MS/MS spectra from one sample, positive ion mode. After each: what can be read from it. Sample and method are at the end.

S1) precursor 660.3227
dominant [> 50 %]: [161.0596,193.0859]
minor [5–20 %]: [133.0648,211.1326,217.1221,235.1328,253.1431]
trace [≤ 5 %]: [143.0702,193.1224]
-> Formula candidates: C31H50NO14+ (100% of fragment height). The first would be C31H46O14 as [M+NH4]+. Under C31H50NO14+: fragment formulas: 253.1431 C14H21O4+, 235.1328 C14H19O3+, 217.1221 C14H17O2+, 211.1326 C12H19O3+, 193.1224 C12H17O2+, 193.0859 C11H13O3+, 161.0596 C10H9O2+, 133.0648 C9H9O+. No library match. Elutes at 298 s.

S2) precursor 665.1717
dominant [> 50 %]: [271.0598 [C15H11O5+]]
minor [5–20 %]: [619.2628,665.1735 [C30H33O17+ precursor]]
trace [≤ 5 %]: [455.1905]
-> Ion formula probably C30H33O17+. (p = 0.57). Elutes at 300 s.
Chance of each structure: COC(=O)CC(=O)OCC1OC(Oc2cc3c(O)cc(O)cc3[o+]c2-c2ccc(O)cc2)C(OC2OCC(O)C(O)C2O)C(O)C1O as [M]+ (0.08) | Apigenin 7-(6''-malonylneohesperidoside), CC1OC(OC2C(Oc3cc(O)c4c(=O)cc(-c5ccc(O)cc5)oc4c3)OC(COC(=O)CC(=O)O)C(O)C2O)C(O)C(O)C1O as [M+H]+ (0.04) | none of these (0.88)

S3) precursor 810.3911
dominant [> 50 %]: [155.0855 [C12H11+],199.1117 [C14H15O+]]
major [20–50 %]: [93.0339 [C6H5O+],129.0700 [C10H9+],143.0855 [C11H11+]]
minor [5–20 %]: [67.0549 [C5H7+],69.0342 [C4H5O+],71.0498 [C4H7O+],79.0548 [C6H7+],91.0545 [C7H7+],105.0703 [C8H9+],123.0805 [C8H11O+],128.0623,153.0697 [C12H9+],157.1012 [C12H13+],166.0780,171.0807 [C12H11O+],217.1223 [C14H17O2+]]
-> Ion formula probably C40H60NO16+. Another ion of the same compound would help confirm this. (p = 0.86). Elutes at 301 s.

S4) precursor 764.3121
dominant [> 50 %]: [151.0389 [C8H7O3+],191.0702 [C11H11O3+],387.1433 [C21H23O7+]]
major [20–50 %]: [263.0913 [C14H15O5+]]
minor [5–20 %]: [137.0595 [C8H9O2+],167.0704 [C9H11O3+],179.0699 [C10H11O3+],181.0491 [C9H9O4+],203.0697 [C12H11O3+],205.0854 [C12H13O3+],209.0809 [C11H13O4+],233.0806 [C13H13O4+],235.0960 [C13H15O4+],327.1220 [C19H19O5+],355.1164 [C20H19O6+],369.1337 [C21H21O6+]]
trace [≤ 5 %]: [165.0544,175.0751 [C11H11O2+]]
-> [M+NH4]+ of C37H46O16; a weak lead is COc1cc(C2OC(c3cc(OC)c(OC(CO)C(O)c4ccc(OC5OC(CO)C(O)C(O)C5O)c(OC)c4)c(OC)c3)C3COCC23)ccc1O or something close to it. (p = 0.52). Elutes at 302 s.

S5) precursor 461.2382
dominant [> 50 %]: [85.0289 [C4H5O2+],127.0390 [C6H7O3+],177.1638 [C13H21+],195.1742 [C13H23O+],213.1848 [C13H25O2+]]
major [20–50 %]: [99.0808 [C6H11O+],109.0285 [C6H5O2+],121.1013 [C9H13+],145.0495 [C6H9O4+],153.1275 [C10H17O+],159.0284 [C6H7O5+],231.0494 [C9H11O7+],461.2394 [C22H37O10+ precursor]]
minor [5–20 %]: [69.0342 [C4H5O+],95.0859 [C7H11+],97.0286 [C5H5O2+],105.0188 [C3H5O4+],137.1328 [C10H17+]]
-> Likely formula C22H36O10 ([M+H]+, ion C22H37O10+). (p = 0.72). Elutes at 303 s.

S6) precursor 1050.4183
dominant [> 50 %]: [595.2168 [C32H35O11+]]
major [20–50 %]: [167.0703 [C9H11O3+],209.0807 [C11H13O4+],385.1282 [C21H21O7+],416.1462 [C22H24O8+•],417.1539 [C22H25O8+],643.2386 [C33H39O13+]]
minor [5–20 %]: [177.0544 [C10H9O3+],181.0496 [C9H9O4+],181.0859 [C10H13O3+],191.0699 [C11H11O3+],193.0860 [C11H13O3+],205.0861 [C12H13O3+],233.0806 [C13H13O4+],235.0947,357.1330 [C20H21O6+],387.1432 [C21H23O7+],805.2947]
-> Likely formula C50H64O23 ([M+NH4]+, ion C50H68NO23+). Likely class: Lignan glycosides. (p = 0.90). Elutes at 304 s.

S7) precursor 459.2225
dominant [> 50 %]: [109.1014 [C8H13+],135.1168 [C10H15+],175.1480 [C13H19+],193.1586 [C13H21O+],211.1690 [C13H23O2+]]
major [20–50 %]: [119.0856 [C9H11+]]
minor [5–20 %]: [85.0289 [C4H5O2+],95.0859 [C7H11+],107.0857 [C8H11+],121.1012 [C9H13+],123.0805 [C8H11O+],127.0390 [C6H7O3+],133.1012 [C10H13+],137.0960 [C9H13O+],149.1323 [C11H17+],151.1480 [C11H19+]]
trace [≤ 5 %]: [105.0186 [C3H5O4+],165.1637]
-> [M+H]+ of C22H34O10; a weak lead is CC1=CC(=O)CC(C)(C)C1CCC(C)OC1OC(COC(=O)CC(=O)O)C(O)C(O)C1O or something close to it. (p = 0.70). Elutes at 306 s.
Chance of each structure for C22H34O10 [M+H]+: CC1=CC(=O)CC(C)(C)C1CCC(C)OC1OC(COC(=O)CC(=O)O)C(O)C(O)C1O (0.70) | none of these (0.30)

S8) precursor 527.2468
dominant [> 50 %]: [287.0370 [C9H12NaO9+],289.0526 [C9H14NaO9+],527.2458 [C24H40NaO11+ precursor]]
major [20–50 %]: [483.2560 [C23H40NaO9+ (CO2 lost)]]
minor [5–20 %]: [243.0474 [C8H12NaO7+],245.0628 [C8H14NaO7+],261.1825 [C15H26NaO2+],263.1980 [C15H28NaO2+],279.1928 [C15H28NaO3+]]
trace [≤ 5 %]: [441.2452]
-> Likely formula C24H40O11 ([M+Na]+, ion C24H40NaO11+). (p = 0.89). Elutes at 306 s.

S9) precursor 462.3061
dominant [> 50 %]: [167.1429 [C11H19O+],219.1741 [C15H23O+]]
major [20–50 %]: [133.1010 [C10H13+],143.1066 [C8H15O2+],149.1324 [C11H17+],237.1848 [C15H25O2+]]
minor [5–20 %]: [71.0498 [C4H7O+],81.0705 [C6H9+],95.0860 [C7H11+],107.0857 [C8H11+],109.1011 [C8H13+],121.1012 [C9H13+],125.0961 [C8H13O+],127.1117 [C8H15O+],145.1011 [C11H13+],147.1169 [C11H15+],169.1221 [C10H17O2+],201.1635 [C15H21+]]
-> Likely formula C23H40O8 ([M+NH4]+, ion C23H44NO8+). (p = 0.81). Elutes at 309 s.

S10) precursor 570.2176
dominant [> 50 %]: [107.0494 [C7H7O+]]
major [20–50 %]: [85.0289 [C4H5O2+],91.0546 [C7H7+],145.0495 [C6H9O4+]]
minor [5–20 %]: [97.0288 [C5H5O2+],127.0390 [C6H7O3+],163.0600 [C6H11O5+]]
-> [M+NH4]+ of C26H32O13; a weak lead is O=C(OCc1ccccc1)c1ccccc1OC1OC(COC2OC(CO)C(O)C(O)C2O)C(O)C(O)C1O or something close to it. (p = 0.52). Elutes at 311 s.
Chance of each structure for C26H32O13 [M+NH4]+: O=C(OCc1ccccc1)c1ccccc1OC1OC(COC2OC(CO)C(O)C(O)C2O)C(O)C(O)C1O (0.18) | none of these (0.82)

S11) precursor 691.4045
dominant [> 50 %]: [171.0650 [C8H11O4+],189.0756 [C8H13O5+],455.3149 [C29H43O4+],485.3253 [C30H45O5+]]
major [20–50 %]: [111.0443 [C6H7O2+],129.0547 [C6H9O3+],187.1479 [C14H19+],203.1429 [C14H19O+],467.3159 [C30H43O4+]]
minor [5–20 %]: [83.0496 [C5H7O+],85.0288 [C4H5O2+],95.0860 [C7H11+],201.1641 [C15H21+],217.1585 [C15H21O+],403.2982 [C29H39O+],421.3101 [C29H41O2+],449.3048 [C30H41O3+],503.3370 [C30H47O6+]]
-> Likely formula C38H58O11 ([M+H]+, ion C38H59O11+). (p = 0.82). Elutes at 316 s.

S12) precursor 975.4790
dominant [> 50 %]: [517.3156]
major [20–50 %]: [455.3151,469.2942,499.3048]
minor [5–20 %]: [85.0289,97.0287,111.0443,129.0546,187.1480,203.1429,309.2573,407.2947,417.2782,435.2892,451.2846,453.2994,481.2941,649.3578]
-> By mass alone: 111.0443 C6H7O2+, 97.0287 C5H5O2+, 85.0289 C4H5O2+. No formula scored well. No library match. Elutes at 317 s.

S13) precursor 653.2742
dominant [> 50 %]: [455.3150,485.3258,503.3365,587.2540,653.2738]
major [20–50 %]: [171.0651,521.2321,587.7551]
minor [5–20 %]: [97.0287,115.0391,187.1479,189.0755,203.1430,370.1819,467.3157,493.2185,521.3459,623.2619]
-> Precursor loses CH2O to 623.2619, C5H8O4 to 521.2321. By mass alone: 115.0391 C5H7O3+, 97.0287 C5H5O2+. No formula scored well. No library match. Elutes at 324 s.

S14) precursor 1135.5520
dominant [> 50 %]: [171.0651 [C8H11O4+],189.0756 [C8H13O5+],485.3260 [C30H45O5+]]
major [20–50 %]: [85.0289 [C4H5O2+],111.0443 [C6H7O2+],455.3150 [C29H43O4+],503.3360 [C30H47O6+]]
minor [5–20 %]: [83.0497 [C5H7O+],97.0288 [C5H5O2+],115.0392 [C5H7O3+],127.0390 [C6H7O3+],129.0549 [C6H9O3+],187.1479 [C14H19+],203.1428 [C14H19O+],225.0756 [C11H13O5+],321.1185 [C13H21O9+],467.3152 [C30H43O4+],521.3460]
-> [M+H]+ of C54H86O25; a weak lead is CC(=O)OC1C(O)C(OC2C(OC(=O)C34CCC(C)(C)CC3C3=CCC5C6(C)CC(O)C(OC7OC(CO)C(O)C(O)C7O)C(CO)(CO)C6CCC5(C)C3(C)CC4O)OCC(O)C2O)OC(C)C1OC1OCC(O)C(O)C1O or something close to it. (p = 0.52). Elutes at 325 s.

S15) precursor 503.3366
dominant [> 50 %]: [455.3155 [C29H43O4+ (CH4O2 lost)]]
major [20–50 %]: [133.1012 [C10H13+],167.1429 [C11H19O+]]
minor [5–20 %]: [81.0706 [C6H9+],95.0860 [C7H11+],105.0703 [C8H9+],107.0856 [C8H11+],109.1011 [C8H13+],119.0856 [C9H11+],121.1014 [C9H13+],125.0962 [C8H13O+],143.1065 [C8H15O2+],147.1169 [C11H15+],149.1323 [C11H17+],187.1485 [C14H19+],201.1635 [C15H21+],219.1743 [C15H23O+],399.1618]
-> Ion formula probably C30H47O6+. (p = 0.84). Elutes at 326 s.

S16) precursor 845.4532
dominant [> 50 %]: [455.3152 [C29H43O4+],485.3258 [C30H45O5+],503.3362 [C30H47O6+]]
minor [5–20 %]: [85.0288 [C4H5O2+],187.1476 [C14H19+],203.1433 [C14H19O+],403.2985 [C29H39O+],421.3094 [C29H41O2+],439.3209 [C29H43O3+],449.3048 [C30H41O3+],467.3148 [C30H43O4+],521.3478 [C30H49O7+]]
trace [≤ 5 %]: [127.0389 [C6H7O3+],145.0494 [C6H9O4+],201.1646 [C15H21+],213.1639,217.1584 [C15H21O+],423.3240 [C29H43O2+]]
-> [M+H]+ of C42H68O17; a weak lead is CC1(C)CCC2(C(=O)O)C(O)CC3(C)C(=CCC4C5(C)CC(O)C(OC6OC(CO)C(O)C(O)C6OC6OC(CO)C(O)C(O)C6O)C(CO)(CO)C5CCC43C)C2C1 or something close to it. (p = 0.52). Elutes at 327 s.
Chance of each structure for C42H68O17 [M+H]+: Platycoside K, CC1(C)CCC2(C(=O)O)C(O)CC3(C)C(=CCC4C5(C)CC(O)C(OC6OC(CO)C(O)C(OC7OC(CO)C(O)C(O)C7O)C6O)C(CO)(CO)C5CCC43C)C2C1 (0.24) | CC1(C)CCC2(C(=O)O)C(O)CC3(C)C(=CCC4C5(C)CC(O)C(OC6OC(CO)C(O)C(O)C6OC6OC(CO)C(O)C(O)C6O)C(CO)(CO)C5CCC43C)C2C1 (0.07) | none of these (0.69)

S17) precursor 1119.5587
dominant [> 50 %]: [171.0650 [C8H11O4+],189.0753 [C8H13O5+]]
major [20–50 %]: [85.0287 [C4H5O2+]]
minor [5–20 %]: [83.0497 [C5H7O+],97.0289 [C5H5O2+],111.0443 [C6H7O2+],127.0386 [C6H7O3+],129.0547 [C6H9O3+],187.1480 [C14H19+],203.1434 [C14H19O+],225.0755 [C11H13O5+],303.1076 [C13H19O8+],321.1190 [C13H21O9+],451.3206 [C30H43O3+],469.3310 [C30H45O4+],487.3426 [C30H47O5+]]
trace [≤ 5 %]: [349.4261,499.8054]
-> Likely formula C54H86O24 ([M+H]+, ion C54H87O24+). Likely class: Prenol lipids. (p = 0.90). Elutes at 328 s.

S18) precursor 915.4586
dominant [> 50 %]: [455.3148 [C29H43O4+],485.3263 [C30H45O5+],503.3369 [C30H47O6+]]
major [20–50 %]: [85.0289 [C4H5O2+],127.0392 [C6H7O3+],187.1480 [C14H19+],203.1427 [C14H19O+],421.3089 [C29H41O2+],439.3206 [C29H43O3+],449.3032 [C30H41O3+],467.3142 [C30H43O4+]]
minor [5–20 %]: [105.0187 [C3H5O4+],109.0289 [C6H5O2+],129.0546 [C6H9O3+],201.1635 [C15H21+],231.0496 [C9H11O7+],403.3018 [C29H39O+],437.3056 [C29H41O3+]]
-> Ion formula probably C45H71O19+. (p = 0.84). Elutes at 330 s.

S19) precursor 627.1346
dominant [> 50 %]: [465.0813 [C24H17O10+]]
minor [5–20 %]: [85.0291 [C4H5O2+],311.0557 [C17H11O6+],433.0905 [C24H17O8+],461.0840,583.3065,627.1349 [C30H27O15+ precursor]]
trace [≤ 5 %]: [97.0285,127.0387 [C6H7O3+],145.0499,337.0353,393.0603]
-> Ion formula probably C30H27O15+. (p = 0.82). Elutes at 330 s.

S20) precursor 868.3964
dominant [> 50 %]: [235.1327 [C14H19O3+],253.1433 [C14H21O4+]]
major [20–50 %]: [205.0859 [C12H13O3+],211.1327 [C12H19O3+],217.1222 [C14H17O2+],265.1067 [C14H17O5+]]
minor [5–20 %]: [95.0860 [C7H11+],125.0595 [C7H9O2+],127.0389 [C6H7O3+],143.0704 [C7H11O3+],229.1434 [C12H21O4+],235.0963 [C13H15O4+],271.1535 [C14H23O5+],335.1233,379.1733 [C20H27O7+],393.4609,397.1849 [C20H29O8+],746.1574]
-> Ion formula probably C42H62NO18+. This scan alone may not settle the call. (p = 0.77). Elutes at 332 s.

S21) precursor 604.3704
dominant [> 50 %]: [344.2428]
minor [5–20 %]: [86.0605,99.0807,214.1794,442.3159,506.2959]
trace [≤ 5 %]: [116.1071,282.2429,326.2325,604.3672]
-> Precursor loses C6H10O5 to 442.3159. Formula candidates: C30H54NO11+ (87% of fragment height). Under C30H54NO11+: main product ions: 506.2959 C24H44NO10+, 442.3159 C24H44NO6+, 344.2428 C18H34NO5+, 326.2325 C18H32NO4+, 214.1794 C12H24NO2+, 99.0807 C6H11O+. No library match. Elutes at 333 s.

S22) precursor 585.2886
dominant [> 50 %]: [585.2843 [C27H46NaO12+ precursor]]
minor [5–20 %]: [254.1745,255.1779,269.0634 [C10H14NaO7+],271.0789 [C10H16NaO7+],345.0787 [C12H18NaO10+],347.0948 [C12H20NaO10+],375.2220,509.2733,541.3042]
trace [≤ 5 %]: [56.9357,113.8815,221.9880,303.1045 [C11H20NaO8+],416.4961,548.4107]
-> Likely formula C27H46O12 ([M+Na]+, ion C27H46NaO12+). Likely class: Prenol lipids. This scan alone may not settle the call. (p = 0.83). Elutes at 333 s.

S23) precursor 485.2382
dominant [> 50 %]: [85.0289 [C4H5O2+],127.0390 [C6H7O3+],219.1740 [C15H23O+]]
major [20–50 %]: [97.0287 [C5H5O2+],105.0185 [C3H5O4+],109.0286 [C6H5O2+],109.1015 [C8H13+],125.0961 [C8H13O+],127.1118 [C8H15O+],133.1012 [C10H13+],135.1169 [C10H15+],145.0493 [C6H9O4+],145.1014 [C11H13+],147.1168 [C11H15+],159.0289 [C6H7O5+],161.1324 [C12H17+],201.1636 [C15H21+],237.1844 [C15H25O2+]]
-> Likely formula C24H36O10 ([M+H]+, ion C24H37O10+). (p = 0.76). Elutes at 334 s.

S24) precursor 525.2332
dominant [> 50 %]: [99.0808 [C6H11O+],259.2054 [C18H27O+],525.2303 [C24H38NaO11+ precursor]]
major [20–50 %]: [85.0653 [C5H9O+],203.0524 [C6H12NaO6+],345.2392 [C20H34NaO3+],481.2410 [C23H38NaO9+ (CO2 lost)]]
minor [5–20 %]: [121.1013 [C9H13+],125.0961 [C8H13O+],127.0390 [C6H7O3+],147.1171 [C11H15+],165.1276 [C11H17O+],185.1320 [C14H17+],201.1638 [C15H21+],241.1956 [C18H25+],275.1984 [C16H28NaO2+],277.2153,507.2194 [C24H36NaO10+ (H2O lost)]]
-> Likely formula C24H38O11 ([M+Na]+, ion C24H38NaO11+). This scan alone may not settle the call. (p = 0.87). Elutes at 335 s.

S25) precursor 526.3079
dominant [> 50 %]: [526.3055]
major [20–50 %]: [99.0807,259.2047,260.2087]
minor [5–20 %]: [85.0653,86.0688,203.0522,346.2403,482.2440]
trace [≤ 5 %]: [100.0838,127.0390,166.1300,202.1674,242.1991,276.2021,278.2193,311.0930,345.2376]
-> The ion is C26H46NaO9+. What was isolated is the M+1 isotope of that ion. Elutes at 335 s.

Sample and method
Source: Platycodon grandiflorus
Acquired on: Orbitrap Fusion
This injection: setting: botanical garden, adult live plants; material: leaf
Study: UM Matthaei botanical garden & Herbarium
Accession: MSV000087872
